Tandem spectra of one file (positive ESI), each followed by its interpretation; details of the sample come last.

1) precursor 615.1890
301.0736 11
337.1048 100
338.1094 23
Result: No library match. Formula: undetermined. RT 2.6 min.

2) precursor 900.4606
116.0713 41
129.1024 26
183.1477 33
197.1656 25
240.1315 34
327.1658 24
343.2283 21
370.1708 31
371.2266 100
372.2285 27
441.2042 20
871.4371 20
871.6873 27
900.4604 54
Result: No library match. Formula: undetermined. Low-mass fragments fit 129.1024 C6H13N2O+, 116.0713 C5H10NO2+. RT 3.4 min.

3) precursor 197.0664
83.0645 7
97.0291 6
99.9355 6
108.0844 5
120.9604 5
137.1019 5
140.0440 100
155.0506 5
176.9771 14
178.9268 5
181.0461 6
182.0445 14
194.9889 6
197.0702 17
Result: Ion formula C7H9N4O3+; adduct and structure open. RT 0.8 min.

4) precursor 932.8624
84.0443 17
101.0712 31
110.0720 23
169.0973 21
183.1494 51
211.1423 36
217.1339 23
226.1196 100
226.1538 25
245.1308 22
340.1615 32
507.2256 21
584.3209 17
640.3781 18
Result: Tentative composition C59H114NO6+. Much of the strong signal is not assigned to this ion. RT 4.9 min.

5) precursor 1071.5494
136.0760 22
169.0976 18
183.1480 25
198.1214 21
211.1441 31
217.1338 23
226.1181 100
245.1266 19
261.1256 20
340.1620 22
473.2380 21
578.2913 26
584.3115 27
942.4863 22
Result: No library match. Formula: undetermined. Low-mass fragments fit 136.0760 C8H10NO+. RT 4.9 min.

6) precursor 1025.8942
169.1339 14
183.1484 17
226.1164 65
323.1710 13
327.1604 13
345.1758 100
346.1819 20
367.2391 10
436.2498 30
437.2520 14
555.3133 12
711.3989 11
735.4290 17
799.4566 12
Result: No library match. Formula: undetermined. Low-mass fragments fit 169.1339 C9H17N2O+. RT 4.7 min.

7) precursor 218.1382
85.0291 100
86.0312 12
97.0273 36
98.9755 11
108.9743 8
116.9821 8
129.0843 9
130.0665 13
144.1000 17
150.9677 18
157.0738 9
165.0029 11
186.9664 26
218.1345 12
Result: Ion formula C10H20NO4+; adduct and structure open. RT 0.4 min.

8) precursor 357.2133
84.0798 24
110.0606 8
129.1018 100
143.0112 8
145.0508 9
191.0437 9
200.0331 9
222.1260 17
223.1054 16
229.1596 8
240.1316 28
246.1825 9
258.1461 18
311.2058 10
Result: C16H29N4O5+; most likely C16H28N4O5 as [M+H]+. No structure assigned. This scan alone may not settle the call. (p = 0.71). RT 0.7 min.
Fragment ions: m/z 110.0606 C6H8NO+; m/z 129.1018 C6H13N2O+; m/z 145.0508 C7H5N4+; m/z 222.1260 C13H18O3+•

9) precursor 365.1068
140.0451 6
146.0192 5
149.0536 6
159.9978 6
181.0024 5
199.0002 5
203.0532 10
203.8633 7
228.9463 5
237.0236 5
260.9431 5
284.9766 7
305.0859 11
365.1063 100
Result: Tentative composition C12H22NaO11+. This scan alone may not settle the call. (p = 0.80). RT 0.8 min.
Fragment ions: m/z 203.0532 C6H12NaO6+; m/z 237.0236 C7H9O9+; m/z 365.1063 C12H22NaO11+ (precursor)

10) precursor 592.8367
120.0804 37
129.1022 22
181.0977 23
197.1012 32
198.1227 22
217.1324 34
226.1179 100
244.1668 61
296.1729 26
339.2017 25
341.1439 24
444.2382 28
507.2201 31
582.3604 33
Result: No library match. Formula: undetermined. Low-mass fragments fit 129.1022 C6H13N2O+, 120.0804 C8H10N+. RT 4.0 min.

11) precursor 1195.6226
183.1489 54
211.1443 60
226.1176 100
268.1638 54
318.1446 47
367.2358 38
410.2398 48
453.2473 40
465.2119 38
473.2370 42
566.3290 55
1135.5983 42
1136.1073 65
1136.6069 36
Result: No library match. Formula: undetermined. Neutral losses: C2H4O2 to 1135.5983. RT 4.7 min.

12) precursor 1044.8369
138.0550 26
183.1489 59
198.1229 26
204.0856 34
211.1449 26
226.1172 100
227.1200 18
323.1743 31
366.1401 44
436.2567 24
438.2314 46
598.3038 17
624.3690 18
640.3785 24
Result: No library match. Formula: undetermined. Low-mass fragments fit 138.0550 C7H8NO2+. RT 5.0 min.

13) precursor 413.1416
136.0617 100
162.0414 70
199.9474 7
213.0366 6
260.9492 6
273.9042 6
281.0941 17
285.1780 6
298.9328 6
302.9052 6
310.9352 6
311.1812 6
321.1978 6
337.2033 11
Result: [M+H]+ of C15H20N6O8; probably N6-Threonylcarbamoyladenosine, CC(O)C(NC(=O)Nc1ncnc2c1ncn2C1OC(CO)C(O)C1O)C(=O)O or a near isomer. This scan alone may not settle the call. (p = 0.71). RT 2.2 min.
Chance of each structure for C15H20N6O8 [M+H]+: 0.47 N6-Threonylcarbamoyladenosine, CC(O)C(NC(=O)Nc1ncnc2c1ncn2C1OC(CO)C(O)C1O)C(=O)O; 0.04 CC(O)C(NC(=O)Nc1ncnc2c1ncn2C1(CO)OCC(O)C1O)C(=O)O; 0.49 none of these
Fragment ions: m/z 136.0617 C5H6N5+; m/z 162.0414 C6H4N5O+

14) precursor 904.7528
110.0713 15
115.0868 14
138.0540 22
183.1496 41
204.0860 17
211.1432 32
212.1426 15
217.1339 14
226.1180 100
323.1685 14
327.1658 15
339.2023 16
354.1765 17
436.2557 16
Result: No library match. Formula: undetermined. Low-mass fragments fit 115.0868 C5H11N2O+, 110.0713 C5H8N3+. RT 5.0 min.

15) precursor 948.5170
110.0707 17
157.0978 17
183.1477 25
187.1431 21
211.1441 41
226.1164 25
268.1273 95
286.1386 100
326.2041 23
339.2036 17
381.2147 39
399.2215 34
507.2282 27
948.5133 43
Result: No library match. Formula: undetermined. Low-mass fragments fit 110.0707 C5H8N3+. RT 4.8 min.

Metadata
Organism: Homo sapiens
Mass spectrometer: maXis
Study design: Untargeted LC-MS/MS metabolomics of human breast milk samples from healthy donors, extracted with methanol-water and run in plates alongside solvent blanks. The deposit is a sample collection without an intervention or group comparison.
Extract: methanol-water (4:1)
Material: breast milk
Method: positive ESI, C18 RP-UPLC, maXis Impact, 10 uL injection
Clinical group: healthy
